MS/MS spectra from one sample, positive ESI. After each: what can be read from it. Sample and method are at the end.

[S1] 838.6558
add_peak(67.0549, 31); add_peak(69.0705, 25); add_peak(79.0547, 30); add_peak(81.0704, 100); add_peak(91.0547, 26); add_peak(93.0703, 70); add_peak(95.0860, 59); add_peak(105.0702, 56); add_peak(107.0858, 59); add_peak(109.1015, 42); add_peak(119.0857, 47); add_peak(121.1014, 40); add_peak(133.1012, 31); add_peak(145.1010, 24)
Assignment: By mass alone: 145.1010 C11H13+, 133.1012 C10H13+, 119.0857 C9H11+, 109.1015 C8H13+, 107.0858 C8H11+, 105.0702 C8H9+, 95.0860 C7H11+, 93.0703 C7H9+, 91.0547 C7H7+, 81.0704 C6H9+, 79.0547 C6H7+, 69.0705 C5H9+, 67.0549 C5H7+. No confident formula. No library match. RT = 8.4 min

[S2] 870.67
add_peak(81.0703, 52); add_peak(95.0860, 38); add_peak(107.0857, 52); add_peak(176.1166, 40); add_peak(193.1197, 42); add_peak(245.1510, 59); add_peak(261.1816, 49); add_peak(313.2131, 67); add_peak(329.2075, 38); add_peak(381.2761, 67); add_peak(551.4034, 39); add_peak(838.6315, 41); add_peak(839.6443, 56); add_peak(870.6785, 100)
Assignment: By mass alone: 107.0857 C8H11+, 95.0860 C7H11+, 81.0703 C6H9+. No confident formula. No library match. RT = 8.8 min

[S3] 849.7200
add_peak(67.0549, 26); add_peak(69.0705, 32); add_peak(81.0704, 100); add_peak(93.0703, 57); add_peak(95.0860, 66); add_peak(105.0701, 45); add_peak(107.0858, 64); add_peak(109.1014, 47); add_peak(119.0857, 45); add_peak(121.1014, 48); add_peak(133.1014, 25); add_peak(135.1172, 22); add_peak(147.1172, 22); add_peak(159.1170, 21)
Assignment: By mass alone: 159.1170 C12H15+, 147.1172 C11H15+, 135.1172 C10H15+, 133.1014 C10H13+, 119.0857 C9H11+, 109.1014 C8H13+, 107.0858 C8H11+, 105.0701 C8H9+, 95.0860 C7H11+, 93.0703 C7H9+, 81.0704 C6H9+, 69.0705 C5H9+, 67.0549 C5H7+. No confident formula. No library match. RT = 9.7 min

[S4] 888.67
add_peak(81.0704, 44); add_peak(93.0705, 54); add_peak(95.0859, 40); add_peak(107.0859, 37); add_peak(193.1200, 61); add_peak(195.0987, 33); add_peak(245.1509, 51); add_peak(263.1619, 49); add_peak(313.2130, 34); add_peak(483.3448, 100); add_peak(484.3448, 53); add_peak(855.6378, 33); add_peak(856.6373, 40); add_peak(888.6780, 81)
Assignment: By mass alone: 107.0859 C8H11+, 95.0859 C7H11+, 93.0705 C7H9+, 81.0704 C6H9+. No confident formula. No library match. RT = 8.7 min

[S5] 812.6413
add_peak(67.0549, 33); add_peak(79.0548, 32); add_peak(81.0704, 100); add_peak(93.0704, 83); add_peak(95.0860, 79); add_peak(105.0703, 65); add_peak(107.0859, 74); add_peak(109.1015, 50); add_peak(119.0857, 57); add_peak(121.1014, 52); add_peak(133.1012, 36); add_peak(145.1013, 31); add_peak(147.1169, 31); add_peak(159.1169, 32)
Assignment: By mass alone: 159.1169 C12H15+, 147.1169 C11H15+, 145.1013 C11H13+, 133.1012 C10H13+, 119.0857 C9H11+, 109.1015 C8H13+, 107.0859 C8H11+, 105.0703 C8H9+, 95.0860 C7H11+, 93.0704 C7H9+, 81.0704 C6H9+, 79.0548 C6H7+. No confident formula. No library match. RT = 8.4 min

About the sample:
Organism: Euphorbiaceae
Acquired on: Q-Exactive Plus
Preparation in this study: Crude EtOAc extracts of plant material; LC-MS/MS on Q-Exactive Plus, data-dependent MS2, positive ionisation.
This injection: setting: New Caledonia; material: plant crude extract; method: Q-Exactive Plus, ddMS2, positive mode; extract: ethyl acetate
Dataset: New Caledonian Euphorbiaceae part2
Accession: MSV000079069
